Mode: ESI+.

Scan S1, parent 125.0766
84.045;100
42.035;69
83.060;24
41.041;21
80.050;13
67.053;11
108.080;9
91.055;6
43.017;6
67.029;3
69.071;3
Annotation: Unknown. Elutes at 0.5 min.

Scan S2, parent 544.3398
184.073;100 C5H15NO4P+
544.340;83 C28H51NO7P+ (precursor)
104.107;76 C5H14NO+
526.330;10 C28H49NO6P+ loss of H2O
86.095;4 C5H12N+
485.261;3
105.111;2
185.075;2
Annotation: Probably LPC 20:4, C28H50NO7P, as [M+H]+. (p = 0.88). Elutes at 1.2 min.

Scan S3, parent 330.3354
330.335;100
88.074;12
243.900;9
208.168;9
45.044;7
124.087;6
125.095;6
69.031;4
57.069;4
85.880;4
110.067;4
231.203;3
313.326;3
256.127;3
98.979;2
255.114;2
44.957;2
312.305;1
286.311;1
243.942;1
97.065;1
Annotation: Low-mass fragments fit 88.074 C4H10NO+, 57.069 C4H9+. Elutes at 0.8 min.

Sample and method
Organism or sample type: Homo sapiens
Acquired on: 6545 Q-TOF LC/MS
Study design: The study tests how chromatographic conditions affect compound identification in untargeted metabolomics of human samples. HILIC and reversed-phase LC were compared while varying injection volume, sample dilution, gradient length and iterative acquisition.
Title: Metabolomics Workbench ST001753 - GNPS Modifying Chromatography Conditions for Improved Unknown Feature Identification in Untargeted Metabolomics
